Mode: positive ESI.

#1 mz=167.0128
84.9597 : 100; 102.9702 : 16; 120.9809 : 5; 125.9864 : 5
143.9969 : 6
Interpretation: Likely inorganic or metal-containing ion. Retention time: 256 s.

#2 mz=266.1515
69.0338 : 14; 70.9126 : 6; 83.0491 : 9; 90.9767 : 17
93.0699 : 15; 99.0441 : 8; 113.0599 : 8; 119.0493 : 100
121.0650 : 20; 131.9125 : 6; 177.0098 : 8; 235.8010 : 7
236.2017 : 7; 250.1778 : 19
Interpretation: The ion is C13H25KNO2+. This ion alone may not settle the call. Retention time: 255 s.

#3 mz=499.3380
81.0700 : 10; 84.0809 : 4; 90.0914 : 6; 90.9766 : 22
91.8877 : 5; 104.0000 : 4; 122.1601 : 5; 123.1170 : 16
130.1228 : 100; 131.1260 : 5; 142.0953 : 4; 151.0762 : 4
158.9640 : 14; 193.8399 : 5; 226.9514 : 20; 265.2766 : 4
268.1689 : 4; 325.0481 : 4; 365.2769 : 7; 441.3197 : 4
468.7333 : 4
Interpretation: Fragments with one fitting formula: 130.1228 C7H16NO+, 123.1170 C9H15+, 90.0914 C4H12NO+, 81.0700 C6H9+. Candidate ion formulas, none certain: C26H47N2O7+, score 0.10. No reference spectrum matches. Retention time: 253 s.

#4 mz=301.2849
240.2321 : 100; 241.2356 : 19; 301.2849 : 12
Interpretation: [M+H]+ of C17H36N2O2; probably lauramidopropyl dimethylamine oxide, CCCCCCCCCCCC(=O)NCCC[N+](C)(C)[O-] or a near isomer. Retention time: 253 s.
Structure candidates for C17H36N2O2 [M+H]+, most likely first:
- lauramidopropyl dimethylamine oxide, CCCCCCCCCCCC(=O)NCCC[N+](C)(C)[O-]: 76%
- none of these: 24%
Fragment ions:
- m/z 301.2849 C17H37N2O2+ precursor
- m/z 240.2321 C15H30NO+ loss of C2H7NO

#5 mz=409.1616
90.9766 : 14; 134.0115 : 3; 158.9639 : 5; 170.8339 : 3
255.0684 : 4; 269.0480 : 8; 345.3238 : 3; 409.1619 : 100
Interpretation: The ion is C22H26NaO6+. This scan alone may not settle the call. Retention time: 254 s.

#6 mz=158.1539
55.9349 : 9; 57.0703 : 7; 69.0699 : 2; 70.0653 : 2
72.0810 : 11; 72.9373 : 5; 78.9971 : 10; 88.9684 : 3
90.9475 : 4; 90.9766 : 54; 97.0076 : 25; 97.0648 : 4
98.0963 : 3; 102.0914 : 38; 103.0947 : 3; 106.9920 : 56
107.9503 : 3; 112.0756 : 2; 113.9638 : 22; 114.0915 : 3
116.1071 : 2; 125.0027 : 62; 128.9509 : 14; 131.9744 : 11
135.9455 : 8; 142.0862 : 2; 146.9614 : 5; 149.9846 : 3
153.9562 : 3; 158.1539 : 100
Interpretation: The ion is C9H20NO+. Much of the strong signal is not assigned to this ion. Retention time: 255 s.

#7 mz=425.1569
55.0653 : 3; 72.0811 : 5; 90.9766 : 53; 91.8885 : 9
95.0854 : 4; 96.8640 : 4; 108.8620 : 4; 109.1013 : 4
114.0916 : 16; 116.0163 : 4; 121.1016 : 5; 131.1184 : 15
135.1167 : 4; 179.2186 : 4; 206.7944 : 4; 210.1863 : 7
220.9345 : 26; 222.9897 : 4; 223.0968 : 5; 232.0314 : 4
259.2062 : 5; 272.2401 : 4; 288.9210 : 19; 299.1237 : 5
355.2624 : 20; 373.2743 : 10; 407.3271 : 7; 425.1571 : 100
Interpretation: Best ion formula, uncertain: C22H26NaO7+. This scan alone may not settle the call. Much of the strong signal is not assigned to this ion. Retention time: 253 s.

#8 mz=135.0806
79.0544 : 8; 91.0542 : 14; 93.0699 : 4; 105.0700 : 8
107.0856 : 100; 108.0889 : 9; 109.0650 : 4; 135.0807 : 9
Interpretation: Likely formula C9H10O ([M+H]+, ion C9H11O+). Retention time: 252 s.
Structure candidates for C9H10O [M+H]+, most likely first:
- 3,4-Dimethylbenzaldehyde, Cc1ccc(C=O)cc1C: 15%
- 2,4-Dimethylbenzaldehyde, Cc1ccc(C=O)c(C)c1: 7%
- 3,5-Dimethylbenzaldehyde, Cc1cc(C)cc(C=O)c1: 4%
- none of these: 74%
Fragment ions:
- m/z 135.0807 C9H11O+ precursor
- m/z 107.0856 C8H11+ loss of CO
- m/z 105.0700 C8H9+ loss of CH2O
- m/z 93.0699 C7H9+ loss of C2H2O
- m/z 91.0542 C7H7+ loss of C2H4O
- m/z 79.0544 C6H7+ loss of C3H4O

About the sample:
Organism: Homo sapiens
Instrument: Q Exactive
Clinical group: schizophrenia
Method: positive mode, Q Exactive
Material: stool
Dataset: Schizophrenia and aging study
Accession: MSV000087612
